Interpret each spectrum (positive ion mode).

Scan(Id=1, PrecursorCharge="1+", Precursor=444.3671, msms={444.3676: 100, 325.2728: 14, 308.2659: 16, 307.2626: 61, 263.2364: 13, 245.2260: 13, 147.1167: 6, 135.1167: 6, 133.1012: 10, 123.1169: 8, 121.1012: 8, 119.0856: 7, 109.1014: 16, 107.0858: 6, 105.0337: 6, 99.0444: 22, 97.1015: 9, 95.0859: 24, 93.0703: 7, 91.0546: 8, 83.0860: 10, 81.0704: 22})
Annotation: Small ions: 147.1167 C11H15+, 135.1167 C10H15+, 123.1169 C9H15+, 121.1012 C9H13+, 119.0856 C9H11+, 109.1014 C8H13+, 107.0858 C8H11+, 99.0444 C5H7O2+, 97.1015 C7H13+, 95.0859 C7H11+, 93.0703 C7H9+, 91.0546 C7H7+, 83.0860 C6H11+, 81.0704 C6H9+. Candidate ion formulas, none certain: C25H50NO5+, score 0.33. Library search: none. Elutes at 4.9 min.

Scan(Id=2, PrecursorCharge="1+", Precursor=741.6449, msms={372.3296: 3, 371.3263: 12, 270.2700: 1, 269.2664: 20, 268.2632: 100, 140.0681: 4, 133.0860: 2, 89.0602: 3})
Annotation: Ion formula probably C42H85N4O6+. Confidence 0.81. Elutes at 4.9 min.
Ranked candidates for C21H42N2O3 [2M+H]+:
Myristamidopropyl betaine, CCCCCCCCCCCCCC(=O)NCCC[N+](C)(C)CC(=O)[O-]: 30%
other: 70%
Annotated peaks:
268.2632 = C17H34NO+
371.3263 = C21H43N2O3+

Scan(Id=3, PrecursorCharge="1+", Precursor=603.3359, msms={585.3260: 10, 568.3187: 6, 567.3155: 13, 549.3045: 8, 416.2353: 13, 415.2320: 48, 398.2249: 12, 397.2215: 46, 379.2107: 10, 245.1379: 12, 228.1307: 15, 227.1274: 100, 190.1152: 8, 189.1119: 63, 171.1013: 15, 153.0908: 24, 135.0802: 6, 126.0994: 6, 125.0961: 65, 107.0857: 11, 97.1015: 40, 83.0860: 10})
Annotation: Ion formula probably C30H51O12+. Elutes at 4.9 min.
Annotated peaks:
83.0860 = C6H11+
97.1015 = C7H13+
107.0857 = C8H11+
125.0961 = C8H13O+
135.0802 = C9H11O+
153.0908 = C9H13O2+
171.1013 = C9H15O3+
189.1119 = C9H17O4+
227.1274 = C12H19O4+
245.1379 = C12H21O5+
397.2215 = C21H33O7+
415.2320 = C21H35O8+
567.3155 = C30H47O10+ (2 H2O lost)
585.3260 = C30H49O11+ (H2O lost)

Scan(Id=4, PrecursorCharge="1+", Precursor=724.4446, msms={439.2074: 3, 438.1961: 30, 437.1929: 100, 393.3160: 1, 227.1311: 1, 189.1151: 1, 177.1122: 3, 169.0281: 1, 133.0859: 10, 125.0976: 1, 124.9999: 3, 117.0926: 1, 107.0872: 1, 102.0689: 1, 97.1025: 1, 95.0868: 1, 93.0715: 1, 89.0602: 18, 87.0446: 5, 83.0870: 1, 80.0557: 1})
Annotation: Small ions: 89.0602 C4H9O2+, 87.0446 C4H7O2+. Formula: undetermined. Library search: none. Elutes at 4.9 min.

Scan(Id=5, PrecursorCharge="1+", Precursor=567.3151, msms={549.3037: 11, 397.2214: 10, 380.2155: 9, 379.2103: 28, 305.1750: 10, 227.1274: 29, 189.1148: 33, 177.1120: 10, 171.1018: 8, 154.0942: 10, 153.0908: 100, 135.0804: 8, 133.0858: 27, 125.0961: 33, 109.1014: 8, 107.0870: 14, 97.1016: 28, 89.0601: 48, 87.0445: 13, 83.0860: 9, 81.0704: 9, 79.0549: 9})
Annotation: Ion formula probably C30H47O10+. This ion alone may not settle the call. Confidence 0.68. Elutes at 4.9 min.
Annotated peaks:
79.0549 = C6H7+
81.0704 = C6H9+
83.0860 = C6H11+
87.0445 = C4H7O2+
89.0601 = C4H9O2+
97.1016 = C7H13+
109.1014 = C8H13+
125.0961 = C8H13O+
135.0804 = C9H11O+
153.0908 = C9H13O2+
171.1018 = C9H15O3+
227.1274 = C12H19O4+
305.1750 = C18H25O4+
397.2214 = C21H33O7+

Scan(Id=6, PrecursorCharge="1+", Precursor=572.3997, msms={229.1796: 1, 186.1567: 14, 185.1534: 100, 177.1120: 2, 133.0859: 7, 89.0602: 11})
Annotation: [M+NH4]+ of C27H54O11; best candidate, uncertain: CCCCCCCCC(=O)OCCOCCOCCOCCOCCOCCOCCOCCOCCO. Class: Fatty Acyls. Confidence 0.62. Elutes at 4.9 min.
Ranked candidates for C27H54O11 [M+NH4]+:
CCCCCCCCC(=O)OCCOCCOCCOCCOCCOCCOCCOCCOCCO: 62%
other: 38%
Annotated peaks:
89.0602 = C4H9O2+
185.1534 = C11H21O2+

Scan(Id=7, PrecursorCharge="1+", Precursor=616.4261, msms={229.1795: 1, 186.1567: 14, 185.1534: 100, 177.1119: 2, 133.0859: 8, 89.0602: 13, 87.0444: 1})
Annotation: [M+NH4]+ of C29H58O12; best candidate, uncertain: CCCCCCCCC(=O)OCCOCCOCCOCCOCCOCCOCCOCCOCCOCCO. Class: Fatty Acyls. Confidence 0.64. Elutes at 4.9 min.
Ranked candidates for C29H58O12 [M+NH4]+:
CCCCCCCCC(=O)OCCOCCOCCOCCOCCOCCOCCOCCOCCOCCO: 64%
other: 36%
Annotated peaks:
89.0602 = C4H9O2+
185.1534 = C11H21O2+

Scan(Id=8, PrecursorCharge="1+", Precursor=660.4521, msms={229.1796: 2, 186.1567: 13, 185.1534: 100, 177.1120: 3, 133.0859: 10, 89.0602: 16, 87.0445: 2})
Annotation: [M+NH4]+ of C31H62O13, probably CCCCCCCCC(=O)OCCOCCOCCOCCOCCOCCOCCOCCOCCOCCOCCO. Class: Fatty Acyls. Confidence 0.72. Elutes at 4.9 min.
Ranked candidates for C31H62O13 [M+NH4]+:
CCCCCCCCC(=O)OCCOCCOCCOCCOCCOCCOCCOCCOCCOCCOCCO: 72%
other: 28%
Annotated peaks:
89.0602 = C4H9O2+
185.1534 = C11H21O2+

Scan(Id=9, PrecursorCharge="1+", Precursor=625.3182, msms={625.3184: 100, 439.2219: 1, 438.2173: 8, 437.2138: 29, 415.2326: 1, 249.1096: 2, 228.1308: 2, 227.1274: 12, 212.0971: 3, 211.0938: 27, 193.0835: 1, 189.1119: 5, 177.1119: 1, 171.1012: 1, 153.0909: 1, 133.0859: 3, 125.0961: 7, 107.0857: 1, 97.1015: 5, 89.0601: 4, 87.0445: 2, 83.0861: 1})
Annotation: Ion formula probably C30H50NaO12+. Elutes at 4.9 min.
Annotated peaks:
83.0861 = C6H11+
87.0445 = C4H7O2+
89.0601 = C4H9O2+
97.1015 = C7H13+
107.0857 = C8H11+
125.0961 = C8H13O+
171.1012 = C9H15O3+
189.1119 = C9H17O4+
211.0938 = C9H16NaO4+
227.1274 = C12H19O4+
249.1096 = C12H18NaO4+
437.2138 = C21H34NaO8+
625.3184 = C30H50NaO12+ (precursor)

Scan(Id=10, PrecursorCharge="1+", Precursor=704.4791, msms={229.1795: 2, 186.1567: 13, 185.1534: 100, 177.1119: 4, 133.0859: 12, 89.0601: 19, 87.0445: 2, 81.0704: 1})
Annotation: [M+NH4]+ of C33H66O14; best candidate, uncertain: CCCCCCCCC(=O)OCCOCCOCCOCCOCCOCCOCCOCCOCCOCCOCCOCCO. Class: Fatty Acyls. Confidence 0.68. Elutes at 4.9 min.
Ranked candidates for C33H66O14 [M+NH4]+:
CCCCCCCCC(=O)OCCOCCOCCOCCOCCOCCOCCOCCOCCOCCOCCOCCO: 68%
other: 32%
Annotated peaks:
89.0601 = C4H9O2+
185.1534 = C11H21O2+

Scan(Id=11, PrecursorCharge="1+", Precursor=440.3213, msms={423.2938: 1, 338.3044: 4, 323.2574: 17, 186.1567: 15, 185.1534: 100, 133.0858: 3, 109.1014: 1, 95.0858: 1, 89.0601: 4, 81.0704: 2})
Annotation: [M+NH4]+ of C21H42O8; best candidate, uncertain: CCCCCCCCC(=O)OCCOCCOCCOCCOCCOCCO. Class: Fatty Acyls. Confidence 0.51. Elutes at 4.9 min.
Ranked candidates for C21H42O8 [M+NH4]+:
CCCCCCCCC(=O)OCCOCCOCCOCCOCCOCCO: 51%
other: 49%
Annotated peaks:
89.0601 = C4H9O2+
185.1534 = C11H21O2+
323.2574 = C20H35O3+

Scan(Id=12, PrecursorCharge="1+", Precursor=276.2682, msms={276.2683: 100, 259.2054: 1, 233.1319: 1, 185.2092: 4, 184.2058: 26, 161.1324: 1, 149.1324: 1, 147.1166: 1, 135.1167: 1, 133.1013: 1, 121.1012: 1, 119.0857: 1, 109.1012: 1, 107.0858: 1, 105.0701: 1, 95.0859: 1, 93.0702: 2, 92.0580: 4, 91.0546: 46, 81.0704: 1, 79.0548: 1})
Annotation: C19H34N+; most likely C19H34N as [M]+. No structure assigned. Class: Benzene and substituted derivatives. Confidence 0.74. Elutes at 4.9 min.
Ranked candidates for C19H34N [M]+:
Benzyl-dimethyl-decylammonium, CCCCCCCCCC[N+](C)(C)Cc1ccccc1: 29%
other: 71%
Annotated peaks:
91.0546 = C7H7+
184.2058 = C12H26N+ (C7H8 lost)
276.2683 = C19H34N+ (precursor)

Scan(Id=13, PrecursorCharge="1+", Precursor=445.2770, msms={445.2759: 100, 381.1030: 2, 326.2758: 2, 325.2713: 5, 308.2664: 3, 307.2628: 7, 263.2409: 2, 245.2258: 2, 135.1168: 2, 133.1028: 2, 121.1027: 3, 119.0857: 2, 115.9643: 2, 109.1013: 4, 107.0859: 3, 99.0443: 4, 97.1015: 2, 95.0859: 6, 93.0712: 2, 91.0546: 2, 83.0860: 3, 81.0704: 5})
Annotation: Small ions: 135.1168 C10H15+, 119.0857 C9H11+, 109.1013 C8H13+, 107.0859 C8H11+, 99.0443 C5H7O2+, 97.1015 C7H13+, 95.0859 C7H11+, 91.0546 C7H7+, 83.0860 C6H11+, 81.0704 C6H9+. Formula: undetermined. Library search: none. Elutes at 4.9 min.

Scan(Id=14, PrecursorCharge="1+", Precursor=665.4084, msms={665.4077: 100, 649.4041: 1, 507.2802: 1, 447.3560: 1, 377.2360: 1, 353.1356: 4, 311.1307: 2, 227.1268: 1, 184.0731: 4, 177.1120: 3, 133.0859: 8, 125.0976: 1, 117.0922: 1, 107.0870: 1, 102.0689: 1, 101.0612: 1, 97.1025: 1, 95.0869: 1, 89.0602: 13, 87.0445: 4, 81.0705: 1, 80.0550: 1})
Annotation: Small ions: 89.0602 C4H9O2+, 87.0445 C4H7O2+, 81.0705 C6H9+. Formula: undetermined. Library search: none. Elutes at 4.9 min.

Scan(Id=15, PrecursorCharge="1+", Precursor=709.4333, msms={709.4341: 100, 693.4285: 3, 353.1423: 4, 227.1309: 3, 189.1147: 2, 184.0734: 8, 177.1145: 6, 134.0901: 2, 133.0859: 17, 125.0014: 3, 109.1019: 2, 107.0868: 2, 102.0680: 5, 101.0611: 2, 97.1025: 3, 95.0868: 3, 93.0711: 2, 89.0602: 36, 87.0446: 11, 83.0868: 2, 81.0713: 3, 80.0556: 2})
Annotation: [M+Na]+ of C33H66O14; best candidate, uncertain: CCCCCCCCC(=O)OCCOCCOCCOCCOCCOCCOCCOCCOCCOCCOCCOCCO. Class: Fatty Acyls. This ion alone may not settle the call. Confidence 0.62. Elutes at 4.9 min.
Annotated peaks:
87.0446 = C4H7O2+
89.0602 = C4H9O2+
109.1019 = C8H13+
184.0734 = C9H12O4+•
353.1423 = C12H26NaO10+
709.4341 = C33H66NaO14+ (precursor)

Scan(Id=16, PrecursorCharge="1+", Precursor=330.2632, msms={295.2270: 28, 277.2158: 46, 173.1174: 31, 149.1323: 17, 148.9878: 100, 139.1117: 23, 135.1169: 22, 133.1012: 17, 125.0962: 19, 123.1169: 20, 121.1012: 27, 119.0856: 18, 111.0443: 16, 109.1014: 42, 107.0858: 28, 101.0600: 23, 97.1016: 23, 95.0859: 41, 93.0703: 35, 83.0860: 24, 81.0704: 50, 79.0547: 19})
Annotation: C18H36NO4+; most likely C18H32O4 as [M+NH4]+. No structure assigned. Confidence 0.93. Elutes at 4.9 min.
Annotated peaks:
79.0547 = C6H7+
81.0704 = C6H9+
83.0860 = C6H11+
93.0703 = C7H9+
95.0859 = C7H11+
97.1016 = C7H13+
101.0600 = C5H9O2+
107.0858 = C8H11+
109.1014 = C8H13+
111.0443 = C6H7O2+
119.0856 = C9H11+
121.1012 = C9H13+
123.1169 = C9H15+
125.0962 = C8H13O+
135.1169 = C10H15+
139.1117 = C9H15O+
149.1323 = C11H17+
173.1174 = C9H17O3+
277.2158 = C18H29O2+ (2 H2O + NH3 lost)
295.2270 = C18H31O3+ (H2O + NH3 lost)

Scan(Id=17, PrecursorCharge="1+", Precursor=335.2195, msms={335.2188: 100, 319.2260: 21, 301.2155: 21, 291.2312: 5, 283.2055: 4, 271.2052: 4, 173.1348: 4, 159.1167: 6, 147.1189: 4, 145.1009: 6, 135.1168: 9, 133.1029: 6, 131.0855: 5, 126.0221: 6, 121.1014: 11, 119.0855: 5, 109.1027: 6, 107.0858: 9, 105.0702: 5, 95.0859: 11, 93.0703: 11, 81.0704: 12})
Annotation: Ion formula probably C18H32NaO4+. Confidence 0.76. Elutes at 5.0 min.
Annotated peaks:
81.0704 = C6H9+
93.0703 = C7H9+
95.0859 = C7H11+
105.0702 = C8H9+
107.0858 = C8H11+
119.0855 = C9H11+
121.1014 = C9H13+
131.0855 = C10H11+
135.1168 = C10H15+
145.1009 = C11H13+
159.1167 = C12H15+
335.2188 = C18H32NaO4+ (precursor)

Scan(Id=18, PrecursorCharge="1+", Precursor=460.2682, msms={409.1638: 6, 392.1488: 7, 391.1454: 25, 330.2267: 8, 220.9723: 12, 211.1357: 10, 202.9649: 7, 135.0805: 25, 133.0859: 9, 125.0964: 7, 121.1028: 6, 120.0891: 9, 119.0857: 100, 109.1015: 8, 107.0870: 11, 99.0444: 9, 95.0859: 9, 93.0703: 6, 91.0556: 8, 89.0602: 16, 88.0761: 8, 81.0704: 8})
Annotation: Ion formula probably C25H35N5NaO2+. Confidence 0.59. Elutes at 5.0 min.
Annotated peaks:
81.0704 = C6H9+
88.0761 = C4H10NO+
93.0703 = C7H9+
95.0859 = C7H11+
99.0444 = C5H7O2+
109.1015 = C8H13+
119.0857 = C9H11+
125.0964 = C8H13O+
135.0805 = C9H11O+
211.1357 = C15H17N+•
330.2267 = C16H29N5NaO+

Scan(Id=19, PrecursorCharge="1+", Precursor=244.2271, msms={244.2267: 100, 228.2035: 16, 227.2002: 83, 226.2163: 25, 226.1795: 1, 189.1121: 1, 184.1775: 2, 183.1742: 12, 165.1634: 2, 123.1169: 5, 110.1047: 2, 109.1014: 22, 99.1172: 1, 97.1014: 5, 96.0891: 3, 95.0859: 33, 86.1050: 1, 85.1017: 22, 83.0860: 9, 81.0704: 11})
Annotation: [M+H]+ of C14H29NO2; a weak lead is N-lauroylethanolamine, CCCCCCCCCCCC(=O)NCCO or something close to it. Class: Organonitrogen compounds. Confidence 0.52. Elutes at 5.0 min.
Ranked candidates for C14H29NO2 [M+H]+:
N-lauroylethanolamine, CCCCCCCCCCCC(=O)NCCO: 52%
N-(3-hydroxypropyl)undecanamide, CCCCCCCCCCC(=O)NCCCO: 11%
2-aminoethyl dodecanoate, CCCCCCCCCCCC(=O)OCCN: 5%
other: 32%
Annotated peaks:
81.0704 = C6H9+
83.0860 = C6H11+
85.1017 = C6H13+
95.0859 = C7H11+
97.1014 = C7H13+
109.1014 = C8H13+
123.1169 = C9H15+
183.1742 = C12H23O+ (C2H7NO lost)
226.2163 = C14H28NO+ (H2O lost)
227.2002 = C14H27O2+ (NH3 lost)
244.2267 = C14H30NO2+ (precursor)

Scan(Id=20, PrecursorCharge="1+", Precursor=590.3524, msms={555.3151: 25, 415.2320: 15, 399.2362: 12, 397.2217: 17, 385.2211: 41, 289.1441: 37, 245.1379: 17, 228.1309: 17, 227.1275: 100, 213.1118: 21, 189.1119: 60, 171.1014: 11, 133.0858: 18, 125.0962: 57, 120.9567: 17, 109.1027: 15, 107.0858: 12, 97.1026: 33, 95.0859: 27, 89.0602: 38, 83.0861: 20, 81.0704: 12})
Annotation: Ion formula probably C29H52NO11+. Elutes at 5.0 min.
Annotated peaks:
81.0704 = C6H9+
83.0861 = C6H11+
89.0602 = C4H9O2+
95.0859 = C7H11+
107.0858 = C8H11+
125.0962 = C8H13O+
171.1014 = C9H15O3+
189.1119 = C9H17O4+
213.1118 = C11H17O4+
227.1275 = C12H19O4+
245.1379 = C12H21O5+
289.1441 = C17H21O4+
397.2217 = C21H33O7+
415.2320 = C21H35O8+

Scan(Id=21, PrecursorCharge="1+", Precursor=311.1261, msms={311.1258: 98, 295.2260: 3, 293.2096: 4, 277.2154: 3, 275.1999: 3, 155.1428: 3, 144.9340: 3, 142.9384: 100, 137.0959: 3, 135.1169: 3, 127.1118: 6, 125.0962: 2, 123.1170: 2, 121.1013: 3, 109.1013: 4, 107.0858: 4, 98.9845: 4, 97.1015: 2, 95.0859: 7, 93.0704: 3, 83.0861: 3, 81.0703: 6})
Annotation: Small ions: 127.1118 C8H15O+, 95.0859 C7H11+, 81.0703 C6H9+. Formula: undetermined. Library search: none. Elutes at 5.0 min.

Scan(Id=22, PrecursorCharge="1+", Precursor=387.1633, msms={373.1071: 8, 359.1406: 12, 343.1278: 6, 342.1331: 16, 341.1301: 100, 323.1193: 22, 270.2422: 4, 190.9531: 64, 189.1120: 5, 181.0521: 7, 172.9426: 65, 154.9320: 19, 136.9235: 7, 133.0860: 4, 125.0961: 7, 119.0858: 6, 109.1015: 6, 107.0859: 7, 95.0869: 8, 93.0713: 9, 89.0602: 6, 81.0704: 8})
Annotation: Small ions: 125.0961 C8H13O+, 119.0858 C9H11+, 109.1015 C8H13+, 107.0859 C8H11+, 89.0602 C4H9O2+, 81.0704 C6H9+. Formula: undetermined. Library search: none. Elutes at 5.0 min.

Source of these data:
Listed for the study as a whole: Homo sapiens, environmental samples
MS platform: Orbitrap (Q-Exactive)
Study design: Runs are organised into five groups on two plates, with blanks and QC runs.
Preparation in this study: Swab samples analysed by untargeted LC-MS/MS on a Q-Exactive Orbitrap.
This injection: material: swab
